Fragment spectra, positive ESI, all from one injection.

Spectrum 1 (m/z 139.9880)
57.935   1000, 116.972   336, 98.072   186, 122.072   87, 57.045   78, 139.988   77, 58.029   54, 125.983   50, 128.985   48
Likely inorganic or metal-containing ion. (p = 0.80). Retention time: 14.6 min.

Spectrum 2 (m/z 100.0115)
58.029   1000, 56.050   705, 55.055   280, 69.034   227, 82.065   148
No confident formula. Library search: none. Retention time: 14.4 min.

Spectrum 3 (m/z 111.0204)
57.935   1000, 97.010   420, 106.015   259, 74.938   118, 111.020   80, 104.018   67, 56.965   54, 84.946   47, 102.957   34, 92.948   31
Likely inorganic or metal-containing ion. A better scan would help confirm this. (p = 0.78). Retention time: 14.5 min.

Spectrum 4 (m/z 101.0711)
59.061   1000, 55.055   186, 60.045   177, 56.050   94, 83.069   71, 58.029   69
Ion C4H9N2O+, likely [M+H]+ of C4H8N2O; structure open. Likely class: Carboxylic acids and derivatives. (p = 0.80). Retention time: 15.2 min.
Annotated peaks: m/z 60.045 C2H6NO+ (loss of C2H3N); m/z 59.061 C2H7N2+ (loss of C2H2O); m/z 58.029 C2H4NO+ (loss of C2H5N); m/z 56.050 C3H6N+ (loss of CH3NO)
Chance of each structure for C4H8N2O [M+H]+: N-(1-aminoethylidene)acetamide, CC(=O)N=C(C)N, p=0.20; N-(methyliminomethyl)acetamide, CN=CNC(C)=O, p=0.05; something else, p=0.75

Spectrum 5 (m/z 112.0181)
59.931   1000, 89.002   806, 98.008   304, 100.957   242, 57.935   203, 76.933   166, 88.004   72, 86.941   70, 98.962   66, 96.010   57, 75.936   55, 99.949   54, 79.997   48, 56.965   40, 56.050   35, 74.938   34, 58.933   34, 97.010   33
Likely inorganic or metal-containing ion. (p = 0.80). Retention time: 15.4 min.

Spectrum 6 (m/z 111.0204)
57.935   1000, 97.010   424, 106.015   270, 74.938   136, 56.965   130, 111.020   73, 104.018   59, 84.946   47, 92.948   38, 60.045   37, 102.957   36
Likely inorganic or metal-containing ion. A better scan would help confirm this. (p = 0.78). Retention time: 15.9 min.

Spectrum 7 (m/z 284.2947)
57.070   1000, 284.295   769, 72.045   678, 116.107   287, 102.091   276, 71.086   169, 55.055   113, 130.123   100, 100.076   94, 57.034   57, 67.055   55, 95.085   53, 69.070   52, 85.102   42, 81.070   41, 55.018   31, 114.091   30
Tentatively N,N-dimethylhexadecanamide, CCCCCCCCCCCCCCCC(=O)N(C)C or a related isomer (C18H37NO, [M+H]+). Likely class: Fatty Acyls. (p = 0.62). Retention time: 14.5 min.
Annotated peaks: m/z 284.295 C18H38NO+ precursor; m/z 130.123 C7H16NO+ (loss of C11H22); m/z 116.107 C6H14NO+ (loss of C12H24); m/z 102.091 C5H12NO+ (loss of C13H26); m/z 100.076 C5H10NO+ (loss of C13H28); m/z 95.085 C7H11+ (loss of C11H27NO); m/z 85.102 C6H13+ (loss of C12H25NO); m/z 81.070 C6H9+; m/z 72.045 C3H6NO+; m/z 71.086 C5H11+; m/z 69.070 C5H9+; m/z 67.055 C5H7+; m/z 57.070 C4H9+; m/z 57.034 C3H5O+; m/z 55.055 C4H7+
Chance of each structure for C18H37NO [M+H]+: N,N-dimethylhexadecanamide, CCCCCCCCCCCCCCCC(=O)N(C)C, p=0.62; something else, p=0.38

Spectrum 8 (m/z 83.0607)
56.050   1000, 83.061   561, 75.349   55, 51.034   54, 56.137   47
Tentative composition C4H7N2+. Possibly formed in the source. (p = 0.89). Retention time: 14.4 min.
Annotated peaks: m/z 83.061 C4H7N2+ precursor; m/z 56.050 C3H6N+ (loss of HCN)

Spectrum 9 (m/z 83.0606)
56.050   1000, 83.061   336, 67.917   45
Tentative composition C4H7N2+. Possibly formed in the source. (p = 0.89). Retention time: 15.5 min.
Annotated peaks: m/z 83.061 C4H7N2+ precursor; m/z 56.050 C3H6N+ (loss of HCN)

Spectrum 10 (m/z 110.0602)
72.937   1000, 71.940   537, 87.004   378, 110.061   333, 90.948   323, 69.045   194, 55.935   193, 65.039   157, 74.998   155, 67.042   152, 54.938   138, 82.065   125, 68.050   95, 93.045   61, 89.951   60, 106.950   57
Tentative composition C6H8NO+. Much of the strong signal is not assigned to this ion. Retention time: 15.4 min.

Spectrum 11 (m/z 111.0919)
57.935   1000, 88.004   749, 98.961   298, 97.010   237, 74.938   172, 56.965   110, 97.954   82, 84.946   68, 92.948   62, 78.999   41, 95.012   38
Tentative composition C6H11N2+. A better scan would help confirm this. Much of the strong signal is not assigned to this ion. Retention time: 15.3 min.

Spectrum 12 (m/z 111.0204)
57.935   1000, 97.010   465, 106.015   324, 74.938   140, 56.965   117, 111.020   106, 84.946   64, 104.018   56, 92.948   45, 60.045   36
Likely inorganic or metal-containing ion. A better scan would help confirm this. (p = 0.78). Retention time: 15.3 min.

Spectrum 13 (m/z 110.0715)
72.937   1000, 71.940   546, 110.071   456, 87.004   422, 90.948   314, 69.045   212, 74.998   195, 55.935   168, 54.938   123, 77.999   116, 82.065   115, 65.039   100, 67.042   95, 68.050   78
Tentative composition C5H8N3+. Possibly formed in the source. Much of the strong signal is not assigned to this ion. Retention time: 15.4 min.

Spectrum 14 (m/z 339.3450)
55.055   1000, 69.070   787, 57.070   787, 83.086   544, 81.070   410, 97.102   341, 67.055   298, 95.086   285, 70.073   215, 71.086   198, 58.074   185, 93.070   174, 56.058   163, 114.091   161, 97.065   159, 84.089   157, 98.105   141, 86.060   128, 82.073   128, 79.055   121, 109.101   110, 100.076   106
Lipid FA 22:1 amide (C22H43NO, [M+H]+); chains and positions are not fixed. The selected precursor is its M+1 isotope peak. (p = 0.91). Retention time: 15.0 min.

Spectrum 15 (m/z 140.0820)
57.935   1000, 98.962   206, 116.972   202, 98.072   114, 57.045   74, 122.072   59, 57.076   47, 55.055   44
Ion C6H10N3O+, likely [M+H]+ of C6H9N3O; structure open. Much of the strong signal is not assigned to this ion. Retention time: 15.8 min.

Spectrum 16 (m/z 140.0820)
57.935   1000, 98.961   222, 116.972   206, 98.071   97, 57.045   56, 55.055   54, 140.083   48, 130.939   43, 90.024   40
Ion C6H10N3O+, likely [M+H]+ of C6H9N3O; structure open. Much of the strong signal is not assigned to this ion. Retention time: 14.8 min.

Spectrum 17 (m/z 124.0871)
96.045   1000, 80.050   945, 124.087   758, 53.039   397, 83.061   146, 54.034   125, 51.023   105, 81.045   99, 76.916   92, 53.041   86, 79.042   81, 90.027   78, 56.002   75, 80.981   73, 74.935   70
Ion C6H10N3+, likely [M+H]+ of C6H9N3; structure open. (p = 0.96). Retention time: 15.8 min.
Annotated peaks: m/z 124.087 C6H10N3+ precursor; m/z 83.061 C4H7N2+ (loss of C2H3N); m/z 81.045 C4H5N2+ (loss of C2H5N); m/z 80.050 C5H6N+ (loss of CH4N2); m/z 54.034 C3H4N+ (loss of C3H6N2); m/z 53.039 C4H5+ (loss of C2H5N3); m/z 51.023 C4H3+ (loss of C2H7N3)
Chance of each structure for C6H9N3 [M+H]+: benzene-1,3,5-triamine, Nc1cc(N)cc(N)c1, p=0.12; 2,5-dimethylpyrimidin-4-amine, Cc1ncc(C)c(N)n1, p=0.05; 2-amino-4,6-dimethylpyrimidine, Cc1cc(C)nc(N)n1, p=0.04; something else, p=0.79

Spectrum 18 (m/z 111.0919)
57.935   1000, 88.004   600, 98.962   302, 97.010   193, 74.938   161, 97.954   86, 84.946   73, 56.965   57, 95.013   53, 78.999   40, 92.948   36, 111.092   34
Tentative composition C6H11N2+. A better scan would help confirm this. Much of the strong signal is not assigned to this ion. Retention time: 14.6 min.

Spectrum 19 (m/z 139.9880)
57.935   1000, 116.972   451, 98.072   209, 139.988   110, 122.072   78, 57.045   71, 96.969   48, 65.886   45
Likely inorganic or metal-containing ion. (p = 0.80). Retention time: 15.1 min.

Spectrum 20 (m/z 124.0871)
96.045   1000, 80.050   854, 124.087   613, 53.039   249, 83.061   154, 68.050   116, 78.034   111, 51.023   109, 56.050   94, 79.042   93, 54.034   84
Fragments with one fitting formula: 83.061 C4H7N2+, 80.050 C5H6N+, 78.034 C5H4N+, 68.050 C4H6N+, 56.050 C3H6N+, 53.039 C4H5+, 51.023 C4H3+. No confident formula. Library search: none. Retention time: 15.0 min.

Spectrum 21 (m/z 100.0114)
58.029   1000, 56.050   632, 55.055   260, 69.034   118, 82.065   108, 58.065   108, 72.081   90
No confident formula. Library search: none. Retention time: 15.2 min.

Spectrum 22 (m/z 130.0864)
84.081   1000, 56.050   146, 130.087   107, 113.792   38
Ion C6H12NO2+, likely [M+H]+ of C6H11NO2; structure open. Likely class: Carboxylic acids and derivatives. (p = 0.99). Retention time: 14.5 min.
Annotated peaks: m/z 130.087 C6H12NO2+ precursor; m/z 84.081 C5H10N+ (loss of CH2O2); m/z 56.050 C3H6N+ (loss of C3H6O2)
Chance of each structure for C6H11NO2 [M+H]+: Pipecolic acid, O=C(O)C1CCCCN1, p=0.34; something else, p=0.66

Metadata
Mass spectrometer: Orbitrap Fusion Lumos
Preparation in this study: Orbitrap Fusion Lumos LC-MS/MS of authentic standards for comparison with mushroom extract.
Study design: Aryl hydrocarbon receptor modulators were sought in white button mushrooms.
Run details: material: 6-methylisoquinoline; run type: standard
Study: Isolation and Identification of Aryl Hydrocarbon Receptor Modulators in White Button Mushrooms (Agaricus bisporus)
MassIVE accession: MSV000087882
